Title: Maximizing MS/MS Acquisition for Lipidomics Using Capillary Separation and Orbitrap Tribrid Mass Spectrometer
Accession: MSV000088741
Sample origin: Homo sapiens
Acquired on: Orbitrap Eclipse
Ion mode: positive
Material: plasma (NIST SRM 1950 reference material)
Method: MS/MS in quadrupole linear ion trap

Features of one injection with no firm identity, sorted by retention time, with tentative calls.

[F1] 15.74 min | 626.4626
72.958[497]
123.052[1775]
124.075[840] = C7H10NO+
148.945[745]
167.017[490]
221.107[891]
221.996[872]
225.027[1044] = C9H7NO6+•
226.104[864]
226.966[810]
227.923[467]
239.034[1508]
240.074[735]
241.108[1469] = C15H15NO2+•
295.244[628]
296.091[707]
297.264[600]
301.002[562]
366.298[1571] = C22H40NO3+
367.317[2559]
370.984[605]
426.332[3193]
426.652[1326]
427.341[10000] = C25H47O5+
453.306[576]
455.409[549] = C28H55O4+
509.377[490]
510.271[498]
Tentative composition C35H64NO8+. (p = 0.51)

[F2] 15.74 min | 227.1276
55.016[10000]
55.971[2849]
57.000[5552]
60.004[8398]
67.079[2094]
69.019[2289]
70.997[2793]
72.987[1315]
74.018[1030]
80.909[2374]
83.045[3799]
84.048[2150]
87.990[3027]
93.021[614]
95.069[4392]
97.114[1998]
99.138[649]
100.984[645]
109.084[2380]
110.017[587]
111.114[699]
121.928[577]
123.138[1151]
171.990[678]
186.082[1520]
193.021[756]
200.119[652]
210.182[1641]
Composition C12H19O4+; not identified further. A better scan would help confirm this. Much of the strong signal is not assigned to this ion.

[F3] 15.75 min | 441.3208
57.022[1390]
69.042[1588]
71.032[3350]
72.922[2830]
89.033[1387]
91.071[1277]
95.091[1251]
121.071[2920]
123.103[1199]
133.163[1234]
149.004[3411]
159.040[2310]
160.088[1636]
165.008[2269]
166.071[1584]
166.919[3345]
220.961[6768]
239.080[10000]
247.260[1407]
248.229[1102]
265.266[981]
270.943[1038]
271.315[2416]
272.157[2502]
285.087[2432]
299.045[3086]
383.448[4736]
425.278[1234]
Composition C25H45O6+; not identified further. A better scan would help confirm this. Much of the strong signal is not assigned to this ion.

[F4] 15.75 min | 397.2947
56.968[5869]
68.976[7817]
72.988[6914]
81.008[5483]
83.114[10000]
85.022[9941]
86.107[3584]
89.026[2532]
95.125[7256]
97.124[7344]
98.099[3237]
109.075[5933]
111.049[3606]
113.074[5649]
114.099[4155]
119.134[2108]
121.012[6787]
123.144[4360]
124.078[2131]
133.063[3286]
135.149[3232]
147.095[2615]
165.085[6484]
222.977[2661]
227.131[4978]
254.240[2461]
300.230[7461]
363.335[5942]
Composition C23H41O5+; not identified further. A better scan would help confirm this. Much of the strong signal is not assigned to this ion.

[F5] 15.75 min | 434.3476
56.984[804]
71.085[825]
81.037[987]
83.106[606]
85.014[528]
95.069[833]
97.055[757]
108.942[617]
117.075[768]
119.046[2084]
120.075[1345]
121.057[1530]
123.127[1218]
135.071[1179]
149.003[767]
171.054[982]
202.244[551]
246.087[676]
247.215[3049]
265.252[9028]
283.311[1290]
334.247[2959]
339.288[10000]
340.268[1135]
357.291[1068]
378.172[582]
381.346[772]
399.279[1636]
Composition C23H48NO6+; not identified further. A better scan would help confirm this.

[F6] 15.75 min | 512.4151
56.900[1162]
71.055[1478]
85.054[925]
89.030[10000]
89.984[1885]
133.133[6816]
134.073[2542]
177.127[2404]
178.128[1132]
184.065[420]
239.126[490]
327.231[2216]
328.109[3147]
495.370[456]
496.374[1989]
Composition C26H58NO8+; not identified further. A better scan would help confirm this. Much of the strong signal is not assigned to this ion.

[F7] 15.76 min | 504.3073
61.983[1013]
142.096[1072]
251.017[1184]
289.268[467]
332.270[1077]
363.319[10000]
Tentative composition C25H47NO7P+. A better scan would help confirm this.

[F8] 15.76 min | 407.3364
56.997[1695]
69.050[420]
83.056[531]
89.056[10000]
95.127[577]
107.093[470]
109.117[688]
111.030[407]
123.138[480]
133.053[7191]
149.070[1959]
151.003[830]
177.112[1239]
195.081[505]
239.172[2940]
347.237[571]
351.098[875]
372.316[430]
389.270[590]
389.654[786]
Composition C22H47O6+; not identified further. A better scan would help confirm this. Much of the strong signal is not assigned to this ion.

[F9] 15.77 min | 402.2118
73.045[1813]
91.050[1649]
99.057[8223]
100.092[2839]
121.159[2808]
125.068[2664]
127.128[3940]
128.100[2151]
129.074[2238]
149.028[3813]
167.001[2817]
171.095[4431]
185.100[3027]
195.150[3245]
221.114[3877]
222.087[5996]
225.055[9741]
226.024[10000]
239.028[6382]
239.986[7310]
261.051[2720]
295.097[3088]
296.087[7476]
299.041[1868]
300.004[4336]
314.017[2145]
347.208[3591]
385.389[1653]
Likely siloxane background ion. A better scan would help confirm this. (p = 0.93)

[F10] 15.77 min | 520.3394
104.143[6885]
184.110[10000] = C6H19NO3P+
502.392[1348]
Tentative composition C26H51NO7P+. (p = 0.60)

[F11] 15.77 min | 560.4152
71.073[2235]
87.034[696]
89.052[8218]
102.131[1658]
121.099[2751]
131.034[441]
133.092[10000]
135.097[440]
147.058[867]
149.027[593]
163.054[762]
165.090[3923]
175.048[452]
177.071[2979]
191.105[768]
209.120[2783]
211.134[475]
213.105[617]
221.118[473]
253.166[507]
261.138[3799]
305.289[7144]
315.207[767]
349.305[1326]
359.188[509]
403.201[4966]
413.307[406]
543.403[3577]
Composition C30H58NO8+; not identified further. A better scan would help confirm this. Much of the strong signal is not assigned to this ion.

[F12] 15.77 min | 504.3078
95.072[546]
120.984[648]
123.086[671]
136.044[1061]
142.099[848]
143.167[449]
149.026[417]
250.971[923]
252.044[602]
290.312[487]
333.315[731] = C23H41O+
363.372[1003]
364.247[10000] = C21H34NO4+
469.261[404]
487.173[980]
C25H47NO7P+; most likely C25H46NO7P as [M+H]+. No structure assigned. Likely class: Glycerophospholipids. A better scan would help confirm this. (p = 0.85)

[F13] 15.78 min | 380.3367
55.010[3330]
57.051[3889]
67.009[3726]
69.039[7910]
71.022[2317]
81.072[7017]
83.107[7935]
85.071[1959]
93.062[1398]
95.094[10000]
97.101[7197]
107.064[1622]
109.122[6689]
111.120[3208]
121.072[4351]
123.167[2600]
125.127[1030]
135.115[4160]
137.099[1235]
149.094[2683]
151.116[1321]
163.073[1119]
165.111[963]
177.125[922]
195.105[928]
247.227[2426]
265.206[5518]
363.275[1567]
Composition C20H46NO5+; not identified further. A better scan would help confirm this. Much of the strong signal is not assigned to this ion.

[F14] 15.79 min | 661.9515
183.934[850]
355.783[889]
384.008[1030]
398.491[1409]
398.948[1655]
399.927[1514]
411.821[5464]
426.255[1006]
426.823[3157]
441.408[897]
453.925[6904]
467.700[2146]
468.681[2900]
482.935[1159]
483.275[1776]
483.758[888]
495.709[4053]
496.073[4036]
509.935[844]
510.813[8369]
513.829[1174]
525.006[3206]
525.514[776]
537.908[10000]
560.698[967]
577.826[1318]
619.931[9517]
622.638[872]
Likely inorganic or metal-containing ion. (p = 0.65)

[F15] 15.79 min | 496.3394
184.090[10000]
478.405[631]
Tentative composition C24H51NO7P+. A better scan would help confirm this.

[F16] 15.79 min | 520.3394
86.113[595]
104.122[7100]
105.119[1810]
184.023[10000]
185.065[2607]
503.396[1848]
Tentative composition C26H51NO7P+.

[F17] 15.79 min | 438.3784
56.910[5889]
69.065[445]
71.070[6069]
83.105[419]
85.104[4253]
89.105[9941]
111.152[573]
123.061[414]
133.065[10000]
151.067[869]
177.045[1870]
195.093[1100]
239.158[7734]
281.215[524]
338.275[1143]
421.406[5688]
Composition C23H52NO6+; not identified further. A better scan would help confirm this. Much of the strong signal is not assigned to this ion.

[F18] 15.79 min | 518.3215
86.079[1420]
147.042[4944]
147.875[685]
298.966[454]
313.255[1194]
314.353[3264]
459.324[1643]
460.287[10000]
Tentative composition C24H50NNaO7P+. A better scan would help confirm this. Much of the strong signal is not assigned to this ion.

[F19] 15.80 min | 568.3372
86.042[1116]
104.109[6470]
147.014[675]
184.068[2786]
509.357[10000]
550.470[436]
Composition C28H52NNaO7P+; not identified further. Another ion of the same compound would help confirm this. Much of the strong signal is not assigned to this ion.
